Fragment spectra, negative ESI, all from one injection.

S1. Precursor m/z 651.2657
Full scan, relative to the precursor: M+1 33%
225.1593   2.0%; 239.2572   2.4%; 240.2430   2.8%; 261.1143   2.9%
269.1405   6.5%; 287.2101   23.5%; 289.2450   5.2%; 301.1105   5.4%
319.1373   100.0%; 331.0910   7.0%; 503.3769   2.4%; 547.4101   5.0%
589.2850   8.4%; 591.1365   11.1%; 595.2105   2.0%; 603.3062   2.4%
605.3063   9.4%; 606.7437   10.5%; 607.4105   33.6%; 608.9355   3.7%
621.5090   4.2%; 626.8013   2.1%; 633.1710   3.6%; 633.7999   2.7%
Best ion formula, uncertain: C32H43O14-. A better scan would help confirm this. It comes off at 3963 s. Energy setting: 35.

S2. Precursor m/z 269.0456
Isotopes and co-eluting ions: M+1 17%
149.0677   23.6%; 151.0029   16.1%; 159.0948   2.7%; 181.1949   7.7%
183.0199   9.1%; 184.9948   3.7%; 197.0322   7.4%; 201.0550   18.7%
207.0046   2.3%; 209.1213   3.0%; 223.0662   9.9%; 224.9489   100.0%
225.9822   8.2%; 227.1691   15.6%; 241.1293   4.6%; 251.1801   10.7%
Best ion formula, uncertain: C15H9O5-. Some main peaks are unassigned, so the spectrum may be mixed. It comes off at 3977 s. Energy setting: 35.

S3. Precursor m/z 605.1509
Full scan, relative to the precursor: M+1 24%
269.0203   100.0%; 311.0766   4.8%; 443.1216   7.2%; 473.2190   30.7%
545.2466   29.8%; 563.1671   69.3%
Best ion formula, uncertain: C28H29O15-. A better scan would help confirm this. Some main peaks are unassigned, so the spectrum may be mixed. It comes off at 3980 s. Energy setting: 35.

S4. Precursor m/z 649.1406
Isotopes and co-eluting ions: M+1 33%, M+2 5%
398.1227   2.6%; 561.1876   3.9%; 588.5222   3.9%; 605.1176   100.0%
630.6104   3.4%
Candidate ion formulas, none certain: C29H29O17-, score 0.82. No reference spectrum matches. It comes off at 3980 s. Energy setting: 35.

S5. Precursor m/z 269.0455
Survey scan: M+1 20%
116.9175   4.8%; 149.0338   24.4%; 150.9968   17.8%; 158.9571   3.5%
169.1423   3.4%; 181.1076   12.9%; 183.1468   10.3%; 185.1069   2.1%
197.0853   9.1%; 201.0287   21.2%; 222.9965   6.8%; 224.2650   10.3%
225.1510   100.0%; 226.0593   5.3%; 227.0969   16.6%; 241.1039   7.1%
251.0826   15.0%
Best ion formula, uncertain: C15H9O5-. A better scan would help confirm this. Some main peaks are unassigned, so the spectrum may be mixed. It comes off at 3981 s. Energy setting: 35.

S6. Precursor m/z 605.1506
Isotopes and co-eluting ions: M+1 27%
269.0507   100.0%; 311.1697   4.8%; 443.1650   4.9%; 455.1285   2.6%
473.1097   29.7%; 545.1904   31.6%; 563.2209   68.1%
Best ion formula, uncertain: C28H29O15-. It comes off at 3983 s. Energy setting: 35.
Chance of each structure for C28H30O15 [M-H]-: CC(=O)OCC1OC(Oc2cc3c(c(O)c2C)C(=O)c2ccc(O)cc2C3=O)C(OC2OCC(O)C(O)C2O)C(O)C1O (9%); CC(=O)OC1C(Oc2cc(O)c3c(=O)cc(-c4ccc(O)cc4)oc3c2)OC(COC2OCC(O)(CO)C2O)C(O)C1O (6%); 6''-Acetylapiin, CC(=O)OCC1OC(Oc2cc(O)c3c(=O)cc(-c4ccc(O)cc4)oc3c2)C(OC2OCC(O)(CO)C2O)C(O)C1O (5%); other (80%)
Fragment ions: 473.1097 C23H21O11-; 269.0507 C8H13O10-

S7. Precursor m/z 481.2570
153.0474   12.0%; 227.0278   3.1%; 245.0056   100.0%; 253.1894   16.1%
Best ion formula, uncertain: C22H42O9P-. A better scan would help confirm this. The spectrum may be mixed. It comes off at 3986 s. Energy setting: 35.

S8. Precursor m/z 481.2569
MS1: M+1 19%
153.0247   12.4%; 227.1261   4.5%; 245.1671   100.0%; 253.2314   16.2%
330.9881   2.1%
A weak lead: LPG 16:1, C22H43O9P, [M-H]-. A better scan would help confirm this. It comes off at 3988 s. Energy setting: 35.

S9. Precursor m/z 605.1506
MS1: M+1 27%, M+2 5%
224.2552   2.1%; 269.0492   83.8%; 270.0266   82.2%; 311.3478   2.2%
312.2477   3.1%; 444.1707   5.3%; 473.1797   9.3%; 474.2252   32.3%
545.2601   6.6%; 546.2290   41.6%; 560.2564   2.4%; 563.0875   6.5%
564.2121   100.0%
Best ion formula, uncertain: C28H29O15-. A better scan would help confirm this. Some main peaks are unassigned, so the spectrum may be mixed. It comes off at 3997 s. Energy setting: 35.

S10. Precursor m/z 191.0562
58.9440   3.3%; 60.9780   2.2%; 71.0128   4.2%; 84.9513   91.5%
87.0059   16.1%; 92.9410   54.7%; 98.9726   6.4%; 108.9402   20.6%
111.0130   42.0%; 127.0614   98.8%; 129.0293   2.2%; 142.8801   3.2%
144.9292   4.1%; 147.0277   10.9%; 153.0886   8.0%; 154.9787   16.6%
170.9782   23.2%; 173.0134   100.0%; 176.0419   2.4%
Best ion formula, uncertain: C7H11O6-. The call may need more than this one scan. Some main peaks are unassigned, so the spectrum may be mixed. It comes off at 3997 s. Energy setting: 35.

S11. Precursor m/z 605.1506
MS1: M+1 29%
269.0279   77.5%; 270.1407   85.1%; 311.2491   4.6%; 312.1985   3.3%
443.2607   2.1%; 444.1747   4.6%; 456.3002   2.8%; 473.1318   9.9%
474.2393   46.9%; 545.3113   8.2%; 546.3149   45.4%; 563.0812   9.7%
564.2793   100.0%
Best ion formula, uncertain: C28H29O15-. A better scan would help confirm this. Some main peaks are unassigned, so the spectrum may be mixed. It comes off at 4000 s. Energy setting: 35.

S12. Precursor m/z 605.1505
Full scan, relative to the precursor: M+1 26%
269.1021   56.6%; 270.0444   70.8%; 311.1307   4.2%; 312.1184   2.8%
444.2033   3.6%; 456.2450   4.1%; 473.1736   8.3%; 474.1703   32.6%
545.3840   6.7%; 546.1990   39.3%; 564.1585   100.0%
Best ion formula, uncertain: C28H29O15-. A better scan would help confirm this. Some main peaks are unassigned, so the spectrum may be mixed. It comes off at 4002 s. Energy setting: 35.

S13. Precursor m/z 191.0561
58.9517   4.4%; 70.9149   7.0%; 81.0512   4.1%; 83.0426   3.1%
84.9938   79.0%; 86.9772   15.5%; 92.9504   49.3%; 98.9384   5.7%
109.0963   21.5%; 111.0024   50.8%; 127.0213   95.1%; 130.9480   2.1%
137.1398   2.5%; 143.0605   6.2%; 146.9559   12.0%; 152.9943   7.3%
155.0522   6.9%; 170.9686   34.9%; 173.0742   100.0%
Best ion formula, uncertain: C7H11O6-. Some main peaks are unassigned, so the spectrum may be mixed. It comes off at 4003 s. Energy setting: 35.

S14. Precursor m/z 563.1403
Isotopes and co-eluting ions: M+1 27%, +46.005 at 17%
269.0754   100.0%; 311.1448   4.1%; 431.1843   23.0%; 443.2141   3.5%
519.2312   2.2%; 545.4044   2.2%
Best ion formula, uncertain: C26H27O14-. A better scan would help confirm this. Some main peaks are unassigned, so the spectrum may be mixed. It comes off at 4003 s. Energy setting: 35.

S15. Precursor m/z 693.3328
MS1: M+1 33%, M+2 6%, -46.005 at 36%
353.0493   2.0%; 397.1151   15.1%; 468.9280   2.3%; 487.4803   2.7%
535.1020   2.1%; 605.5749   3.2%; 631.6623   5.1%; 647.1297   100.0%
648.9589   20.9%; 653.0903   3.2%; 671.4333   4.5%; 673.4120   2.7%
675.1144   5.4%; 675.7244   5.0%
Best ion formula, uncertain: C32H53O16-. A better scan would help confirm this. Some main peaks are unassigned, so the spectrum may be mixed. It comes off at 4005 s. Energy setting: 35.

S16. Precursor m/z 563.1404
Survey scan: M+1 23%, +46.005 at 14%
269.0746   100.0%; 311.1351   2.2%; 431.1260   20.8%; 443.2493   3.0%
Best ion formula, uncertain: C26H27O14-. A better scan would help confirm this. Some main peaks are unassigned, so the spectrum may be mixed. It comes off at 4006 s. Energy setting: 35.

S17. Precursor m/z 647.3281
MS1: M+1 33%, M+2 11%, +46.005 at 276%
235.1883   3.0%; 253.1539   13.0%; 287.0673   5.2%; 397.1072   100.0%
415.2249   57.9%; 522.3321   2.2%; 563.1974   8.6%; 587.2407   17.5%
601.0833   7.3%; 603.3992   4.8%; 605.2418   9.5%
Best ion formula, uncertain: C31H51O14-. Another ion of the same compound would help confirm this. Some main peaks are unassigned, so the spectrum may be mixed. It comes off at 4006 s. Energy setting: 35.

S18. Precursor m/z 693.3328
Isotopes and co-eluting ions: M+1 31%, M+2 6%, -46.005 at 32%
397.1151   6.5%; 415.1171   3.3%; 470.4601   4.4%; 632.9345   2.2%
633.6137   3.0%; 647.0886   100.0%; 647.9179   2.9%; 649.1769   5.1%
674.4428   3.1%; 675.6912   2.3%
Best ion formula, uncertain: C32H53O16-. A better scan would help confirm this. Some main peaks are unassigned, so the spectrum may be mixed. It comes off at 4008 s. Energy setting: 35.

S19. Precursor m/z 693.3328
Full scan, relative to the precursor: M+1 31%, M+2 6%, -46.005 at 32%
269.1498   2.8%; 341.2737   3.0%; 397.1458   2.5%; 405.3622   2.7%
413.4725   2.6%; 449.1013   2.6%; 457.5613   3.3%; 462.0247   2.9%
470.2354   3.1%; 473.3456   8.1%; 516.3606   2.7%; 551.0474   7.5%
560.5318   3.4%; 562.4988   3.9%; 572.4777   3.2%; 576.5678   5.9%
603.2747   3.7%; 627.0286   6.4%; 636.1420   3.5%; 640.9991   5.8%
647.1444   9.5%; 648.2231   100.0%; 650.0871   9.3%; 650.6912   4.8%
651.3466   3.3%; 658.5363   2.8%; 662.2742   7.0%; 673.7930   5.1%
Best ion formula, uncertain: C32H53O16-. A better scan would help confirm this. Some main peaks are unassigned, so the spectrum may be mixed. It comes off at 4008 s. Energy setting: 35.

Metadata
Listed for the study as a whole: Petroselinum crispum, blank sample
MS platform: LTQ-FT (Thermo Fisher Scientific)
This injection: tissue: shoot; cultivar: Paramount; organism: Petroselinum crispum; treatment: greenhouse grown
Dataset: LC-MS analysis of parsley
Accession: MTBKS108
